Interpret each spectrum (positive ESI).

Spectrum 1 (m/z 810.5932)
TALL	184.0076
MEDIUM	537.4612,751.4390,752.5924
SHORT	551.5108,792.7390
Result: Ion formula probably C46H85NO8P+. It comes off at 75.9 min.

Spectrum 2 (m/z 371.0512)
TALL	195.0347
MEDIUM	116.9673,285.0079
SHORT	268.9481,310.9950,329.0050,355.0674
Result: Reads as metal adduct ion. It comes off at 76.8 min.

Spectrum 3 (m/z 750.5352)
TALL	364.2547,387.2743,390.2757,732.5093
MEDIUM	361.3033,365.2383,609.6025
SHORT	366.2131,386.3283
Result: The ion is C43H77NO7P+. It comes off at 76.0 min.

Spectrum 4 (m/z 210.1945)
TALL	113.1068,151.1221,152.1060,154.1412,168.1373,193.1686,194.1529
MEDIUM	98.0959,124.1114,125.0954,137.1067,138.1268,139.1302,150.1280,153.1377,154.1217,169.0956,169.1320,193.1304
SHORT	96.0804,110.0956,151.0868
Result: The ion is C12H24N3+. A better scan would help confirm this. Much of the strong signal is not assigned to this ion. It comes off at 76.4 min.

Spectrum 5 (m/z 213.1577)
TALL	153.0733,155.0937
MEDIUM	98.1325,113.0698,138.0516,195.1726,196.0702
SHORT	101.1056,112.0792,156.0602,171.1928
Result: Ion formula probably C11H21N2O2+. A better scan would help confirm this. Much of the strong signal is not assigned to this ion. It comes off at 76.3 min.

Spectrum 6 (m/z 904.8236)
TALL	603.5401,605.5448 [C39H73O4+]
MEDIUM	577.5442,604.5232,607.6011 [C40H79O3+],631.5784,887.8289 [C57H109NO5+•]
SHORT	602.6168,606.5070 [C37H68NO5+]
Result: Ion formula probably C57H110NO6+. It comes off at 75.5 min.

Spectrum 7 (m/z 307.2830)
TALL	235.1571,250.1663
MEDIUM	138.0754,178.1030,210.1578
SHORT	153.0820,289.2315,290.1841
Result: The ion is C18H35N4+. A better scan would help confirm this. Much of the strong signal is not assigned to this ion. It comes off at 75.4 min.

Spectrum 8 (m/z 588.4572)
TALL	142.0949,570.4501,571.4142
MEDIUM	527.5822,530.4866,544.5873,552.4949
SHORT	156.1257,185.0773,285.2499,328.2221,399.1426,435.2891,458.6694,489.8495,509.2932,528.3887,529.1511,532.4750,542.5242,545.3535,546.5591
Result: Ion formula probably C36H62NO5+. It comes off at 76.0 min.

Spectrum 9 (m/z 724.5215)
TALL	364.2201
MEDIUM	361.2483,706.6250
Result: The ion is C41H75NO7P+. A better scan would help confirm this. It comes off at 76.4 min.

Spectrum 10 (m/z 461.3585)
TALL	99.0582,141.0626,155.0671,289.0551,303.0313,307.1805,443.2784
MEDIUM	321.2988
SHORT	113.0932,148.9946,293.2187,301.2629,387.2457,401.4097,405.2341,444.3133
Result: Ion formula probably C29H49O4+. A better scan would help confirm this. Much of the strong signal is not assigned to this ion. It comes off at 75.9 min.

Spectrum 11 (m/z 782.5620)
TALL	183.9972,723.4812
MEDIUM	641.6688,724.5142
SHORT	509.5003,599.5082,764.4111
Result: Ion formula probably C44H81NO8P+. A better scan would help confirm this. Much of the strong signal is not assigned to this ion. It comes off at 77.0 min.

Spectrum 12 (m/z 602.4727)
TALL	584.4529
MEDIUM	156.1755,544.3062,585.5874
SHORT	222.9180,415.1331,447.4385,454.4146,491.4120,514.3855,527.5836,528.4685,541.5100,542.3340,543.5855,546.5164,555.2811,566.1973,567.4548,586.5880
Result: Ion formula probably C37H64NO5+. A better scan would help confirm this. It comes off at 76.9 min.

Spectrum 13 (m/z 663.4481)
TALL	495.2630 [C30H40O4P+ loss of C12H24],551.3247 [C34H48O4P+ loss of C8H16]
MEDIUM	439.2003 [C26H32O4P+],607.3870 [C38H56O4P+ loss of C4H8]
Result: Likely Tris(2,4-di-tert-butylphenyl)phosphate, CC(C)(C)c1ccc(OP(=O)(Oc2ccc(C(C)(C)C)cc2C(C)(C)C)Oc2ccc(C(C)(C)C)cc2C(C)(C)C)c(C(C)(C)C)c1 or a close isomer (C42H63O4P, [M+H]+). It comes off at 76.1 min.
Possible structures for C42H63O4P [M+H]+ (probability): 0.40 Tris(2,4-di-tert-butylphenyl)phosphate, CC(C)(C)c1ccc(OP(=O)(Oc2ccc(C(C)(C)C)cc2C(C)(C)C)Oc2ccc(C(C)(C)C)cc2C(C)(C)C)c(C(C)(C)C)c1; 0.04 tris(3,5-ditert-butylphenyl) phosphate, CC(C)(C)c1cc(OP(=O)(Oc2cc(C(C)(C)C)cc(C(C)(C)C)c2)Oc2cc(C(C)(C)C)cc(C(C)(C)C)c2)cc(C(C)(C)C)c1; 0.56 something else

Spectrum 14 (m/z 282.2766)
TALL	282.2775 [C18H36NO+ (precursor)]
MEDIUM	247.2406 [C18H31+ loss of H2O + NH3],265.2512 [C18H33O+ loss of NH3]
SHORT	95.0851 [C7H11+ loss of C11H25NO],97.1007 [C7H13+ loss of C11H23NO],100.0753 [C5H10NO+ loss of C13H26],109.1007 [C8H13+ loss of C10H23NO],111.1163 [C8H15+ loss of C10H21NO],114.0908 [C6H12NO+ loss of C12H24],121.1006 [C9H13+ loss of C9H23NO],123.1162 [C9H15+ loss of C9H21NO],128.1064 [C7H14NO+ loss of C11H22],135.1161 [C10H15+ loss of C8H21NO],138.1270 [C9H16N+ loss of C9H20O],142.1219 [C8H16NO+ loss of C10H20],149.1316 [C11H17+ loss of C7H19NO],156.1373 [C9H18NO+ loss of C9H18],163.1473,170.1531 [C10H20NO+ loss of C8H16],177.1626,199.1428,213.1585
Result: Tentatively the lipid FA 18:1 amide (C18H35NO, [M+H]+). It comes off at 76.8 min.

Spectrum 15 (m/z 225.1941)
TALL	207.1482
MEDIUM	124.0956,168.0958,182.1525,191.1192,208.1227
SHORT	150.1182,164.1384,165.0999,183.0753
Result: The ion is C13H25N2O+. A better scan would help confirm this. Much of the strong signal is not assigned to this ion. It comes off at 77.0 min.

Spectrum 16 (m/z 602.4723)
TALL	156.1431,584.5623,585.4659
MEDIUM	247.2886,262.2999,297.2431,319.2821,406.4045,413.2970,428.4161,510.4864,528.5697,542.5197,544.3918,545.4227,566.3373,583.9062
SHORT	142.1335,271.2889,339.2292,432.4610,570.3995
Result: Ion formula probably C37H64NO5+. A better scan would help confirm this. It comes off at 75.8 min.

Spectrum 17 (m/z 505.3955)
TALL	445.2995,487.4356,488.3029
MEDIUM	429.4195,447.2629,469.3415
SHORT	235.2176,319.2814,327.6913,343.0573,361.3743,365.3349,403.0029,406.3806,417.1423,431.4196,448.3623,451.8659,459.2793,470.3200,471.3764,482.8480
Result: Ion formula probably C30H53N2O4+. A better scan would help confirm this. Much of the strong signal is not assigned to this ion. It comes off at 75.9 min.

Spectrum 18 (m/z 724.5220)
TALL	364.2265 [C24H30NO2+]
MEDIUM	361.2309,706.5814
Result: The ion is C41H75NO7P+. A better scan would help confirm this. It comes off at 75.3 min.

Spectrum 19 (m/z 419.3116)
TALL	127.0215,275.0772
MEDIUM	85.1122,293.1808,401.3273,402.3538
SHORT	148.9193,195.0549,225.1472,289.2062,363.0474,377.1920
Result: The ion is C26H43O4+. A better scan would help confirm this. Much of the strong signal is not assigned to this ion. It comes off at 76.3 min.

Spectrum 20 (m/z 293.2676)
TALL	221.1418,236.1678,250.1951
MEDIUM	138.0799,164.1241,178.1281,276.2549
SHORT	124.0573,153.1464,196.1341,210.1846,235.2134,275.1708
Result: The ion is C17H33N4+. A better scan would help confirm this. Much of the strong signal is not assigned to this ion. It comes off at 76.1 min.

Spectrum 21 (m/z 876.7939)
TALL	577.5380,603.5558 [C39H73NO3+•]
MEDIUM	575.5513,579.5789,859.7803
SHORT	576.6078,578.5085 [C36H68NO4+],602.6011
Result: The ion is C55H106NO6+. A better scan would help confirm this. It comes off at 76.2 min.

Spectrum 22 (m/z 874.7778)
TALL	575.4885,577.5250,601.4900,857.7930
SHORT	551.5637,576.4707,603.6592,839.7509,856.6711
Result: Ion formula probably C55H104NO6+. Much of the strong signal is not assigned to this ion. It comes off at 76.5 min.

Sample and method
Species: Mus musculus
Strain: C57BL/6J
Method: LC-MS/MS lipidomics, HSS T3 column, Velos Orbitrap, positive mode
Material: lung
Dataset: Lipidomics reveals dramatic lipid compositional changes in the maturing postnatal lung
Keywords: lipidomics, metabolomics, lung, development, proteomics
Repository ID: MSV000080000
